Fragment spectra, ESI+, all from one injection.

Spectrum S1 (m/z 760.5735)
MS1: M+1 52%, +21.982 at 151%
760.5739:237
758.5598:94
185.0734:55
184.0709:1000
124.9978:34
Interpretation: Lipid PC 34:2 (C42H80NO8P, [M+H]+); chains and positions are not fixed. The selected precursor is its M+2 isotope peak. RT 1077 s. Collision energy 20.

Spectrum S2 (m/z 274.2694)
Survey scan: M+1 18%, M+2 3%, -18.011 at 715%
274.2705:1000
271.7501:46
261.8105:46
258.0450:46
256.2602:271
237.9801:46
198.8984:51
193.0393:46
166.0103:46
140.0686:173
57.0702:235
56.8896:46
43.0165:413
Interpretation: The ion is C16H36NO2+. This scan alone may not settle the call. RT 1077 s. Collision energy 20.
Annotated peaks: 43.0165 C2H3O+; 57.0702 C4H9+; 256.2602 C16H34NO+ (H2O lost); 274.2705 C16H36NO2+ precursor
Ranked candidates: Lauryldiethanolamine, CCCCCCCCCCCCN(CCO)CCO as [M+H]+ (20%); bis(2-hydroxyethyl)-methyl-undecylazanium, CCCCCCCCCCC[N+](C)(CCO)CCO as [M]+ (8%); Palmitic acid, CCCCCCCCCCCCCCCC(=O)O as [M+NH4]+ (4%); dihexyl-bis(2-hydroxyethyl)azanium, CCCCCC[N+](CCO)(CCO)CCCCCC as [M]+ (3%); something else (65%)

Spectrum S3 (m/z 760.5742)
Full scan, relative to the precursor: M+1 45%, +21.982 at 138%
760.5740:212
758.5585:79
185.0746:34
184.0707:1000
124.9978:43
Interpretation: Likely the lipid PC 34:2 (C42H80NO8P, [M+H]+). The selected precursor is its M+2 isotope peak. RT 1077 s. Collision energy 20.

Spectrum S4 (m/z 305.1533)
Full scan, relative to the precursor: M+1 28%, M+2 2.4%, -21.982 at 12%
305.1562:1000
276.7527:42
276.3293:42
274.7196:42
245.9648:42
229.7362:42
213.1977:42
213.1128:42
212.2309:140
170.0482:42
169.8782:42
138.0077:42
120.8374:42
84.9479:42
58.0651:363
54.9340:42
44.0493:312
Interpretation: Low-mass fragments fit 58.0651 C3H8N+, 44.0493 C2H6N+. No formula scored well. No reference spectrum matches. RT 1078 s. Collision energy 20.

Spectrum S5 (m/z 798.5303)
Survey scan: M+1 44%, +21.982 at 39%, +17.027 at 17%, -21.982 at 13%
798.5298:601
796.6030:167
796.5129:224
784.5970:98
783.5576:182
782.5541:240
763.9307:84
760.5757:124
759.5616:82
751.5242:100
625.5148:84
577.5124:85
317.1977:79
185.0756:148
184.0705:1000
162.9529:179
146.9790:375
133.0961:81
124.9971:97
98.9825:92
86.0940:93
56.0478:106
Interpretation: Low-mass fragments fit 56.0478 C3H6N+. No formula scored well. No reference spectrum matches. RT 1078 s. Collision energy 20.

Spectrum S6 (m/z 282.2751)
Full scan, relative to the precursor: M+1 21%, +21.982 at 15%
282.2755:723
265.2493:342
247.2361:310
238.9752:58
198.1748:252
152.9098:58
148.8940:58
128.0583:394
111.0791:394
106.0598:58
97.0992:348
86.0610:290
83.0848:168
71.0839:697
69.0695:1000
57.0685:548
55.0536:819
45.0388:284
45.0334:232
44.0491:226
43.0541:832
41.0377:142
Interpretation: Tentative composition C18H36NO+. RT 1078 s. Collision energy 20.
Annotated peaks: 41.0377 C3H5+; 43.0541 C3H7+; 44.0491 C2H6N+; 45.0334 C2H5O+; 55.0536 C4H7+; 57.0685 C4H9+; 69.0695 C5H9+; 71.0839 C5H11+; 83.0848 C6H11+; 86.0610 C4H8NO+; 97.0992 C7H13+; 111.0791 C7H11O+; 265.2493 C18H33O+ (NH3 lost); 282.2755 C18H36NO+ precursor

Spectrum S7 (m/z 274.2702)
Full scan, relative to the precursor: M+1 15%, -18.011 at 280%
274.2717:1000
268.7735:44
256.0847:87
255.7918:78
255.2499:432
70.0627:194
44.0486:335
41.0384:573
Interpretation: The ion is C16H36NO2+. This scan alone may not settle the call. RT 1078 s. Collision energy 20.
Annotated peaks: 41.0384 C3H5+; 44.0486 C2H6N+; 274.2717 C16H36NO2+ precursor

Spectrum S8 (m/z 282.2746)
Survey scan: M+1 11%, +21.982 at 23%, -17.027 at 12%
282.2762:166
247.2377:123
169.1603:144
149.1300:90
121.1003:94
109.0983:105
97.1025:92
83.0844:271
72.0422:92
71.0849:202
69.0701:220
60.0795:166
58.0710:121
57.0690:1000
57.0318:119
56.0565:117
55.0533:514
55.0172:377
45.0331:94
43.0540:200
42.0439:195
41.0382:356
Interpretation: Tentative composition C18H36NO+. RT 1079 s. Collision energy 20.
Annotated peaks: 41.0382 C3H5+; 43.0540 C3H7+; 45.0331 C2H5O+; 55.0172 C3H3O+; 55.0533 C4H7+; 57.0318 C3H5O+; 57.0690 C4H9+; 60.0795 C3H10N+; 69.0701 C5H9+; 71.0849 C5H11+; 72.0422 C3H6NO+; 83.0844 C6H11+; 97.1025 C7H13+; 121.1003 C9H13+; 149.1300 C11H17+; 282.2762 C18H36NO+ precursor

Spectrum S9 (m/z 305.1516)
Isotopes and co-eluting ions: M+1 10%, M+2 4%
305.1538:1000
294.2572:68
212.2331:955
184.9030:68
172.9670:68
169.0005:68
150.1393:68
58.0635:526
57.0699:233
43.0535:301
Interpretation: Low-mass fragments fit 58.0635 C3H8N+, 57.0699 C4H9+, 43.0535 C3H7+. No formula scored well. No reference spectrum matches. RT 1079 s. Collision energy 20.

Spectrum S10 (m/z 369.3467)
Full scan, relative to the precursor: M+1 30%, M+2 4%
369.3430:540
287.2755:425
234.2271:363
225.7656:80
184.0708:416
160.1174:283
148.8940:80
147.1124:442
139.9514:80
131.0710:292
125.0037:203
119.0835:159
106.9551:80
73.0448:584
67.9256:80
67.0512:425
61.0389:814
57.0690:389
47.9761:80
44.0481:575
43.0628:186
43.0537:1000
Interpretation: Low-mass fragments fit 57.0690 C4H9+, 44.0481 C2H6N+, 43.0537 C3H7+. No formula scored well. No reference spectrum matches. RT 1079 s. Collision energy 20.

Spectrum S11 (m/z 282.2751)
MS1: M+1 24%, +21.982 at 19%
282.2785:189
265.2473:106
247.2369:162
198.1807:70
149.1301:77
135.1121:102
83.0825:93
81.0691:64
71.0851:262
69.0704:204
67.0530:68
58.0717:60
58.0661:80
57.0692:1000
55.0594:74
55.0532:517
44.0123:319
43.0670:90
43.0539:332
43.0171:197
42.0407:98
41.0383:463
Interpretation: Ion C18H36NO+, likely [M+H]+ of C18H35NO; structure open. This scan alone may not settle the call. RT 1079 s. Collision energy 20.
Annotated peaks: 41.0383 C3H5+; 43.0171 C2H3O+; 43.0539 C3H7+; 44.0123 CH2NO+; 55.0532 C4H7+; 57.0692 C4H9+; 58.0661 C3H8N+; 67.0530 C5H7+; 69.0704 C5H9+; 71.0851 C5H11+; 81.0691 C6H9+; 149.1301 C11H17+; 282.2785 C18H36NO+ precursor

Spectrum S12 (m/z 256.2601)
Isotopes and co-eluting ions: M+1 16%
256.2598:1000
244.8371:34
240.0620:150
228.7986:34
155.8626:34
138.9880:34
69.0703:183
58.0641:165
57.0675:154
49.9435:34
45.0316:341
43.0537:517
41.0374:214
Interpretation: Ion C16H34NO+, likely [M+H]+ of C16H33NO; structure open. This scan alone may not settle the call. RT 1079 s. Collision energy 20.
Annotated peaks: 41.0374 C3H5+; 43.0537 C3H7+; 45.0316 C2H5O+; 58.0641 C3H8N+; 69.0703 C5H9+; 256.2598 C16H34NO+ precursor

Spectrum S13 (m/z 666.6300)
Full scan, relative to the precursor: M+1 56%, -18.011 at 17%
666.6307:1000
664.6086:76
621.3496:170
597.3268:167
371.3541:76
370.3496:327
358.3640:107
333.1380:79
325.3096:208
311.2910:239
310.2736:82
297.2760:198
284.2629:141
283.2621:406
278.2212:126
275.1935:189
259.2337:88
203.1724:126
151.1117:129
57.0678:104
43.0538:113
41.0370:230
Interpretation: Tentative composition C42H84NO4+. This scan alone may not settle the call. RT 1079 s. Collision energy 20.
Annotated peaks: 41.0370 C3H5+; 43.0538 C3H7+; 57.0678 C4H9+; 151.1117 C10H15O+; 283.2621 C18H35O2+; 297.2760 C19H37O2+; 310.2736 C19H36NO2+; 311.2910 C20H39O2+; 325.3096 C21H41O2+; 358.3640 C22H48NO2+; 666.6307 C42H84NO4+ precursor

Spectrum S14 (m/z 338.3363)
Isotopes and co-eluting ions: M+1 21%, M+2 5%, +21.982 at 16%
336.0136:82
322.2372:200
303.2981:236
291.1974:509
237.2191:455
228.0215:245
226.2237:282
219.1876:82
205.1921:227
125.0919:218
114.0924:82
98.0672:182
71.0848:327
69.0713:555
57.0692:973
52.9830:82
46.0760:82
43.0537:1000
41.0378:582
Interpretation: Tentative composition C22H44NO+. This scan alone may not settle the call. RT 1080 s. Collision energy 20.
Annotated peaks: 41.0378 C3H5+; 43.0537 C3H7+; 57.0692 C4H9+; 69.0713 C5H9+; 71.0848 C5H11+; 114.0924 C6H12NO+; 237.2191 C16H29O+

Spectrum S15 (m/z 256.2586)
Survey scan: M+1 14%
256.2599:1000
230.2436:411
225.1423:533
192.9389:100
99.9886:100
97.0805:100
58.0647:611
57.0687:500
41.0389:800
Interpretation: Ion C16H34NO+, likely [M+H]+ of C16H33NO; structure open. This scan alone may not settle the call. RT 1080 s. Collision energy 20.
Annotated peaks: 41.0389 C3H5+; 57.0687 C4H9+; 58.0647 C3H8N+; 256.2599 C16H34NO+ precursor

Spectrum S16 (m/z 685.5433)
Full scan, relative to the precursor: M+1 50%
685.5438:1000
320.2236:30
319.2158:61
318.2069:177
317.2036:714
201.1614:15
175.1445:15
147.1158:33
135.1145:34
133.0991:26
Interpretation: Ion C45H74NaO3+, likely [M+Na]+ of C45H74O3; structure open. RT 1080 s. Collision energy 20.
Annotated peaks: 147.1158 C11H15+; 317.2036 C18H30NaO3+; 685.5438 C45H74NaO3+ precursor

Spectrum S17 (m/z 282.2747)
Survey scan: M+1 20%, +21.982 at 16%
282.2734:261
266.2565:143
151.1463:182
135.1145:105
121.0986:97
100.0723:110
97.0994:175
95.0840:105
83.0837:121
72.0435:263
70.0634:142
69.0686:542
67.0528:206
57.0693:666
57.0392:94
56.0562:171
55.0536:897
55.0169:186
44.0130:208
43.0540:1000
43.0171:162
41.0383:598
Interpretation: Ion C18H36NO+, likely [M+H]+ of C18H35NO; structure open. This scan alone may not settle the call. RT 1080 s. Collision energy 20.
Annotated peaks: 41.0383 C3H5+; 43.0171 C2H3O+; 43.0540 C3H7+; 44.0130 CH2NO+; 55.0169 C3H3O+; 55.0536 C4H7+; 57.0693 C4H9+; 67.0528 C5H7+; 69.0686 C5H9+; 70.0634 C4H8N+; 72.0435 C3H6NO+; 83.0837 C6H11+; 95.0840 C7H11+; 97.0994 C7H13+; 135.1145 C10H15+; 151.1463 C11H19+

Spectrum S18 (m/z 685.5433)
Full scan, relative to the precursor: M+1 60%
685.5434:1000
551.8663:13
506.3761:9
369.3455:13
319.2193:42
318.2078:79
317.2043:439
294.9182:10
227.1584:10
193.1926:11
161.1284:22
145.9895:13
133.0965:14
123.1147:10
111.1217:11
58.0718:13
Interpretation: Ion C45H74NaO3+, likely [M+Na]+ of C45H74O3; structure open. Likely class: Steroids and steroid derivatives. RT 1081 s. Collision energy 20.
Annotated peaks: 317.2043 C18H30NaO3+; 319.2193 C18H32NaO3+; 685.5434 C45H74NaO3+ precursor

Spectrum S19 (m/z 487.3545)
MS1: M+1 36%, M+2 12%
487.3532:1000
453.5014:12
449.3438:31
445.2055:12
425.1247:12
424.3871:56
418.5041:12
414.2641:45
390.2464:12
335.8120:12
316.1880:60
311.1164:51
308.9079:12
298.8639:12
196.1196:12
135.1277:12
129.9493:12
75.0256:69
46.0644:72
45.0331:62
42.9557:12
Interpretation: Low-mass fragments fit 46.0644 C2H8N+, 45.0331 C2H5O+. No formula scored well. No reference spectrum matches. RT 1081 s. Collision energy 20.

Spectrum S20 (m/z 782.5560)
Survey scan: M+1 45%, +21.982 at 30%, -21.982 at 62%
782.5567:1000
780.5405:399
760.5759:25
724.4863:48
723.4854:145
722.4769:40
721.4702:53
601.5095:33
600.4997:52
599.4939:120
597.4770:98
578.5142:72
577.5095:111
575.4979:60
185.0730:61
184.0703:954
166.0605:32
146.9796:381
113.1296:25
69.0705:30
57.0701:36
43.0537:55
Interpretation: Tentative composition C44H81NO8P+. Likely class: Glycerophospholipids. RT 1081 s. Collision energy 20.
Annotated peaks: 43.0537 C3H7+; 184.0703 C5H15NO4P+; 578.5142 C36H68NO4+; 597.4770 C32H70O7P+; 723.4854 C41H72O8P+ (C3H9N lost); 782.5567 C44H81NO8P+ precursor

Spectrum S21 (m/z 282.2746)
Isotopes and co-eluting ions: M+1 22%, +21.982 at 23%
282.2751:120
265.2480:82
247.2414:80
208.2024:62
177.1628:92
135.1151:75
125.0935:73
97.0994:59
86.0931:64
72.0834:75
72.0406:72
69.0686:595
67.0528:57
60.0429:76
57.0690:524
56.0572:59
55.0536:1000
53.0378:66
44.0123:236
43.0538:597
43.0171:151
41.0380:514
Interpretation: Ion C18H36NO+, likely [M+H]+ of C18H35NO; structure open. This scan alone may not settle the call. RT 1081 s. Collision energy 20.
Annotated peaks: 41.0380 C3H5+; 43.0171 C2H3O+; 43.0538 C3H7+; 44.0123 CH2NO+; 53.0378 C4H5+; 55.0536 C4H7+; 57.0690 C4H9+; 60.0429 C2H6NO+; 67.0528 C5H7+; 69.0686 C5H9+; 97.0994 C7H13+; 135.1151 C10H15+; 208.2024 C14H26N+ (C4H10O lost); 247.2414 C18H31+ (H2O + NH3 lost); 282.2751 C18H36NO+ precursor

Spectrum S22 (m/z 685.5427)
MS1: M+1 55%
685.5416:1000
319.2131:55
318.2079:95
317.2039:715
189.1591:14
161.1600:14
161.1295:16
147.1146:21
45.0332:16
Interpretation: Ion C45H74NaO3+, likely [M+Na]+ of C45H74O3; structure open. Likely class: Steroids and steroid derivatives. RT 1082 s. Collision energy 20.
Annotated peaks: 317.2039 C18H30NaO3+; 685.5416 C45H74NaO3+ precursor

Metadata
Sample origin: Homo sapiens
Acquired on: Bruker TIMS tof MS
Extract: untreated raw urine
Material: urine
This injection: factor: Metabolite peak Area; sample source: Urine
Title: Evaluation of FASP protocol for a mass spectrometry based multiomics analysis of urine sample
